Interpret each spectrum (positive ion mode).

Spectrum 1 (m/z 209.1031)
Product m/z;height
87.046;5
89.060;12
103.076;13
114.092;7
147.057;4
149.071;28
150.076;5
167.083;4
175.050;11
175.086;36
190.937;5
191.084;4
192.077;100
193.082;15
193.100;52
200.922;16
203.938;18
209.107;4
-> Ion formula C9H13N4O2+; adduct and structure open. A better scan would help confirm this. Confidence 0.98. Retention 57 s.
Possible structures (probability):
[3-(carbamoylamino)-4-methylphenyl]urea, Cc1ccc(NC(N)=O)cc1NC(N)=O as [M+H]+, p=17%
[3-(carbamoylamino)-2-methylphenyl]urea, Cc1c(NC(N)=O)cccc1NC(N)=O as [M+H]+, p=5%
(3-isocyanato-4-methylphenyl)urea, Cc1ccc(NC(N)=O)cc1N=C=O as [M+NH4]+, p=5%
other, p=73%
Annotated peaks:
87.046 = C4H7O2+ (C5H6N4 lost)
103.076 = C5H11O2+ (C4H2N4 lost)
114.092 = C6H12NO+ (C3HN3O lost)
149.071 = C8H9N2O+ (CH4N2O lost)
192.077 = C9H10N3O2+ (NH3 lost)

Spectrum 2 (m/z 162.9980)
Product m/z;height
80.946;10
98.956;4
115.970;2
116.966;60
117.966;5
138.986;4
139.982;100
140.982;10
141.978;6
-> Likely inorganic or metal-containing ion. Confidence 0.80. Retention 58 s.

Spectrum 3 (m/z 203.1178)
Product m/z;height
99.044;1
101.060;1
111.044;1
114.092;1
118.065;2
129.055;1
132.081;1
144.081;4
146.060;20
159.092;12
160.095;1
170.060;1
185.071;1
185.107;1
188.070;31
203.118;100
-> Ion formula C12H15N2O+; adduct and structure open. A better scan would help confirm this. Confidence 0.92. Retention 62 s.
Annotated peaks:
114.092 = C6H12NO+ (C6H3N lost)
118.065 = C8H8N+ (C4H7NO lost)
132.081 = C9H10N+ (C3H5NO lost)
144.081 = C10H10N+ (C2H5NO lost)
146.060 = C9H8NO+ (C3H7N lost)
159.092 = C10H11N2+ (C2H4O lost)
203.118 = C12H15N2O+ precursor

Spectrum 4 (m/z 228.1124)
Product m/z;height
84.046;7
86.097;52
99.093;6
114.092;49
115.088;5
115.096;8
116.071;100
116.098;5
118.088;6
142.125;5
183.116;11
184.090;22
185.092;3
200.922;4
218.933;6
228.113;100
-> Tentative composition C11H15N3NaO+. This ion alone may not settle the call. Retention 62 s.

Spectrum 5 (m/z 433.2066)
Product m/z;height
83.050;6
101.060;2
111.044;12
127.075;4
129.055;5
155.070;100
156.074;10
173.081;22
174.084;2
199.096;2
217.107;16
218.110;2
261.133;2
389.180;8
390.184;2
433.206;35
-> Tentatively 1,4,7,14,17,20-hexaoxacyclohexacosane-8,13,21,26-tetrone, O=C1CCCCC(=O)OCCOCCOC(=O)CCCCC(=O)OCCOCCO1 (C20H32O10, [M+H]+). Class: Carboxylic acids and derivatives. Confidence 0.67. Retention 63 s.
Possible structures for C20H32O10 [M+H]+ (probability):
1,4,7,14,17,20-hexaoxacyclohexacosane-8,13,21,26-tetrone, O=C1CCCCC(=O)OCCOCCOC(=O)CCCCC(=O)OCCOCCO1, p=67%
other, p=33%
Annotated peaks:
83.050 = C5H7O+
111.044 = C6H7O2+
127.075 = C7H11O2+
129.055 = C6H9O3+
173.081 = C8H13O4+
217.107 = C10H17O5+
389.180 = C18H29O9+ (C2H4O lost)
433.206 = C20H33O10+ precursor

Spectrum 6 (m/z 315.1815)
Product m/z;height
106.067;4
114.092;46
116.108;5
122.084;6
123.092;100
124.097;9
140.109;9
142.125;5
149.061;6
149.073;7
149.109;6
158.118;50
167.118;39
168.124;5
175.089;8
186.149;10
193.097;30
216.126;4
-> Small ions: 142.125 C8H16NO+. Candidate ion formulas, none certain: C17H23N4O2+ (81% of fragment height). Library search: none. Retention 63 s.

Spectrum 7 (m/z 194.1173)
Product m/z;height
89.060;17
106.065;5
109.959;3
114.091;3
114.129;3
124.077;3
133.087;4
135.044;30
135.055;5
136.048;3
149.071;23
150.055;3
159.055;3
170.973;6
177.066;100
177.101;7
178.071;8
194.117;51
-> Ion formula C11H16NO2+; adduct and structure open. Some main peaks are unassigned, so the spectrum may be mixed. Retention 63 s.

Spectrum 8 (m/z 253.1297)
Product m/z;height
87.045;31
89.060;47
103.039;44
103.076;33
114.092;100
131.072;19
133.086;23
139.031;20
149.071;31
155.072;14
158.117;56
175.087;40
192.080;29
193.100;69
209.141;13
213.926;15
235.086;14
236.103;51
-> Neutral losses: NH3 to 236.103, CO2 to 209.141. Small ions: 103.039 C4H7O3+, 89.060 C4H9O2+, 87.045 C4H7O2+. Often a marker: 89.060 (polyethylene glycol unit); isomers are possible. No confident formula. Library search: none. Retention 64 s.

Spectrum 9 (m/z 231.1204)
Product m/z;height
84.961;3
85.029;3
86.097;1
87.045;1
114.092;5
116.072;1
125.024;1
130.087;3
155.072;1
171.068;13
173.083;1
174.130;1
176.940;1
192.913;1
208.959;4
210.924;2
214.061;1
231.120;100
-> Tentative composition C9H20NaO5+. A better scan would help confirm this. Retention 65 s.

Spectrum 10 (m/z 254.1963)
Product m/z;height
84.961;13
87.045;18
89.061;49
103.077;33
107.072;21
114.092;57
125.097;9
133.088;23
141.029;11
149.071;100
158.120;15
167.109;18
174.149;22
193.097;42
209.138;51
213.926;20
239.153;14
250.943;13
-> Tentative composition C11H28NO5+. A better scan would help confirm this. Confidence 0.77. Retention 67 s.
Annotated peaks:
87.045 = C4H7O2+ (C7H21NO3 lost)
89.061 = C4H9O2+ (C7H19NO3 lost)
103.077 = C5H11O2+ (C6H17NO3 lost)
107.072 = C4H11O3+ (C7H17NO2 lost)
125.097 = C8H13O+ (C3H15NO4 lost)
133.088 = C6H13O3+ (C5H15NO2 lost)
174.149 = C9H20NO2+ (C2H8O3 lost)
209.138 = C9H21O5+ (C2H7N lost)

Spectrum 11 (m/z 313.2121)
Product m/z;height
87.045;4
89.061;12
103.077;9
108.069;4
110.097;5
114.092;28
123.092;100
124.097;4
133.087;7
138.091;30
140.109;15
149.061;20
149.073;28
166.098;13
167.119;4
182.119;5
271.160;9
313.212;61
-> Small ions: 140.109 C8H14NO+, 110.097 C7H12N+, 103.077 C5H11O2+, 89.061 C4H9O2+. Candidate ion formulas, none certain: C16H29N2O4+ (82% of fragment height). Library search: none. Retention 67 s.

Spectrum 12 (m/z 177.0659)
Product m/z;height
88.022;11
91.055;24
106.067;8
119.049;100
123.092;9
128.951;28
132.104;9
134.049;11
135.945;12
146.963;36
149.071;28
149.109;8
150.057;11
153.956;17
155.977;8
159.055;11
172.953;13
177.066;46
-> C9H9N2O2+; most likely C9H8N2O2 as [M+H]+. No structure assigned. Confidence 0.82. Retention 68 s.
Annotated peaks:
91.055 = C7H7+ (C2H2N2O2 lost)
106.067 = C7H8N+ (C2HNO2 lost)
119.049 = C8H7O+ (CH2N2O lost)
149.071 = C8H9N2O+ (CO lost)
159.055 = C9H7N2O+ (H2O lost)
177.066 = C9H9N2O2+ precursor

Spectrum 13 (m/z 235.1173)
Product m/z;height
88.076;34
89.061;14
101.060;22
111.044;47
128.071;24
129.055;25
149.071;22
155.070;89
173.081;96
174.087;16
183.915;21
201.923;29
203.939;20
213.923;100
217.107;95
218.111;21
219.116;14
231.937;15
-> C10H19O6+; most likely C10H18O6 as [M+H]+. No structure assigned. Confidence 0.97. Retention 68 s.
Possible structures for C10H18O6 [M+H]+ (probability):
6-[2-(2-hydroxyethoxy)ethoxy]-6-oxohexanoic acid, O=C(O)CCCCC(=O)OCCOCCO, p=10%
bis(2-hydroxyethyl) hexanedioate, O=C(CCCCC(=O)OCCO)OCCO, p=6%
other, p=84%
Annotated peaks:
89.061 = C4H9O2+ (C6H10O4 lost)
101.060 = C5H9O2+ (C5H10O4 lost)
111.044 = C6H7O2+ (C4H12O4 lost)
129.055 = C6H9O3+ (C4H10O3 lost)
173.081 = C8H13O4+ (C2H6O2 lost)
217.107 = C10H17O5+ (H2O lost)

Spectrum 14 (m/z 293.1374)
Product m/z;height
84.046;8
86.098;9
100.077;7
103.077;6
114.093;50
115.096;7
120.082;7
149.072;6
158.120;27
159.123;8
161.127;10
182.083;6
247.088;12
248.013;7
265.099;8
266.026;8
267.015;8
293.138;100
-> Small ions: 120.082 C8H10N+, 114.093 C6H12NO+, 103.077 C5H11O2+, 86.098 C5H12N+, 84.046 C4H6NO+. Often a marker: 86.098 (leucine or isoleucine immonium), 84.046 (glutamate or glutamine fragment); isomers are possible. No confident formula. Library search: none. Retention 69 s.

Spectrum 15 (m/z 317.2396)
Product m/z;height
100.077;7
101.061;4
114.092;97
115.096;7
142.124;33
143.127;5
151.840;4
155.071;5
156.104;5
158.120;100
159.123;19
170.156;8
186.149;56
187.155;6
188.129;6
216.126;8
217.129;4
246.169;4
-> Small ions: 170.156 C10H20NO+, 142.124 C8H16NO+, 100.077 C5H10NO+. No confident formula. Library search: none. Retention 69 s.

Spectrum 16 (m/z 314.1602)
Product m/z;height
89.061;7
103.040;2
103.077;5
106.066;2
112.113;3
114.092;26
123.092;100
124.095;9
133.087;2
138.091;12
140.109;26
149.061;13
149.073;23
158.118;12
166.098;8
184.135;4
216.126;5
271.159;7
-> Tentative composition C16H20N5O2+. A better scan would help confirm this. Confidence 0.77. Retention 70 s.
Annotated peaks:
103.077 = C5H11O2+
114.092 = C6H12NO+
123.092 = C7H11N2+ (C9H9N3O2 lost)
138.091 = C8H12NO+ (C8H8N4O lost)
140.109 = C8H14NO+ (C8H6N4O lost)
149.061 = C9H9O2+ (C7H11N5 lost)
158.118 = C8H16NO2+ (C8H4N4 lost)
166.098 = C8H12N3O+ (C8H8N2O lost)
216.126 = C11H14N5+ (C5H6O2 lost)

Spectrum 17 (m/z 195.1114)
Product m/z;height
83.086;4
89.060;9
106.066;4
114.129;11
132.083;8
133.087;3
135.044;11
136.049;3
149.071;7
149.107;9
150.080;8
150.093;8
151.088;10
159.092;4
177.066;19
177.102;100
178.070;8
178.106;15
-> Tentative composition C10H15N2O2+. This ion alone may not settle the call. Confidence 0.59. Retention 71 s.
Annotated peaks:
83.086 = C6H11+ (C4H4N2O2 lost)
106.066 = C7H8N+ (C3H7NO2 lost)
132.083 = C9H10N+ (CH5NO2 lost)
135.044 = C8H7O2+ (C2H8N2 lost)
149.071 = C8H9N2O+ (C2H6O lost)
149.107 = C9H13N2+ (CH2O2 lost)
150.093 = C9H12NO+ (CH3NO lost)
151.088 = C8H11N2O+ (C2H4O lost)
177.102 = C10H13N2O+ (H2O lost)

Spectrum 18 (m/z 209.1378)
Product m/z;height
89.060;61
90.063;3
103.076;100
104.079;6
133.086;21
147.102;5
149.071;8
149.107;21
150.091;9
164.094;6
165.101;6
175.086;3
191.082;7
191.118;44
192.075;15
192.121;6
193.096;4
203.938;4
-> Likely COCCOCCOCCOCCO (C9H20O5, [M+H]+). Confidence 0.74. Retention 72 s.
Possible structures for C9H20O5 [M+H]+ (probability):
COCCOCCOCCOCCO, p=74%
other, p=26%
Annotated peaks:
89.060 = C4H9O2+ (C5H12O3 lost)
103.076 = C5H11O2+ from *CCOCCOC
133.086 = C6H13O3+ (C3H8O2 lost)
147.102 = C7H15O3+ from *CCOCCOCCOC

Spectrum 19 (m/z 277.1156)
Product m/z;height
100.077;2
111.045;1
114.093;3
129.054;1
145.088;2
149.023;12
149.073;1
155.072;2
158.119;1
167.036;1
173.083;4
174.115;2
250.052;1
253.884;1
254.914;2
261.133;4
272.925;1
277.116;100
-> [M+Na]+ of C12H18N2O4; a weak lead is Cc1ccc(NC(=O)OCCOCCO)cc1N or something close to it. This ion alone may not settle the call. Confidence 0.50. Retention 72 s.
Annotated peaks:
100.077 = C5H10NO+ (C7H8NNaO3 lost)
111.045 = C6H7O2+ (C6H11N2NaO2 lost)
114.093 = C6H12NO+ (C6H6NNaO3 lost)
129.054 = C6H9O3+ (C6H9N2NaO lost)
145.088 = C7H13O3+ (C5H5N2NaO lost)
149.023 = C8H5O3+ (C4H13N2NaO lost)
158.119 = C8H16NO2+ (C4H2NNaO2 lost)
167.036 = C8H7O4+ (C4H11N2Na lost)
277.116 = C12H18N2NaO4+ precursor

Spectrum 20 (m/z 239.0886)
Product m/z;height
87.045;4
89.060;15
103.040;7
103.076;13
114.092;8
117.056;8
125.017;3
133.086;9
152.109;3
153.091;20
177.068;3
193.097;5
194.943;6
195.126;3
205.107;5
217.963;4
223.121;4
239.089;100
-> Likely Lactone G (AA-DEG), O=C1CCCCC(=O)OCCOCCO1 (C10H16O5, [M+Na]+). This ion alone may not settle the call. Confidence 0.71. Retention 72 s.
Annotated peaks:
87.045 = C4H7O2+ (C6H9NaO3 lost)
89.060 = C4H9O2+ (C6H7NaO3 lost)
103.040 = C4H7O3+ (C6H9NaO2 lost)
103.076 = C5H11O2+ (C5H5NaO3 lost)
117.056 = C5H9O3+ (C5H7NaO2 lost)
133.086 = C6H13O3+ (C4H3NaO2 lost)
153.091 = C9H13O2+ (CH3NaO3 lost)
239.089 = C10H16NaO5+ precursor

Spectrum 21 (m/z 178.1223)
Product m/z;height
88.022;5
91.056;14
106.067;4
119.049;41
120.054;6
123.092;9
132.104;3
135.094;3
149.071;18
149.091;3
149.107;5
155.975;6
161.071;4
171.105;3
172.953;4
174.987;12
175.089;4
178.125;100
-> Neutral losses: C3H9N to 119.049. No confident formula. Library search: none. Retention 73 s.

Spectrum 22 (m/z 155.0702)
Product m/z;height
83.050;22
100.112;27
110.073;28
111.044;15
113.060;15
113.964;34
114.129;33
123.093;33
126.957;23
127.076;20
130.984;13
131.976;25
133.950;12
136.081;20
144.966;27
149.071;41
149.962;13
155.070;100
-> Tentative composition C8H11O3+. May be an in-source fragment. Some main peaks are unassigned, so the spectrum may be mixed. Retention 73 s.

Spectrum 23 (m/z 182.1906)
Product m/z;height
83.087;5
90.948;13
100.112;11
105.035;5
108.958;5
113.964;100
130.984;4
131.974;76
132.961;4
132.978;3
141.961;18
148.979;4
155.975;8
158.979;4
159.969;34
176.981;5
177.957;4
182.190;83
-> Ion formula C12H24N+; adduct and structure open. Some main peaks are unassigned, so the spectrum may be mixed. Retention 73 s.

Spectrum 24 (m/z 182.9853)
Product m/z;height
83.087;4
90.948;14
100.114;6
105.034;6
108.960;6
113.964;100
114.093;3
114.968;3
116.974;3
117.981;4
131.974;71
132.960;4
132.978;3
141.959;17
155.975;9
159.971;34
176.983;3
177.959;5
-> Likely inorganic or metal-containing ion. Confidence 0.80. Retention 74 s.

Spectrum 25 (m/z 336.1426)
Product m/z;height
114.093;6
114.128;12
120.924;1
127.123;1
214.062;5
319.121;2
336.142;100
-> Ion formula C16H19N5NaO2+; adduct and structure open. A better scan would help confirm this. Retention 75 s.

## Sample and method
Organism: Homo sapiens
Mass spectrometer: Q Exactive
Study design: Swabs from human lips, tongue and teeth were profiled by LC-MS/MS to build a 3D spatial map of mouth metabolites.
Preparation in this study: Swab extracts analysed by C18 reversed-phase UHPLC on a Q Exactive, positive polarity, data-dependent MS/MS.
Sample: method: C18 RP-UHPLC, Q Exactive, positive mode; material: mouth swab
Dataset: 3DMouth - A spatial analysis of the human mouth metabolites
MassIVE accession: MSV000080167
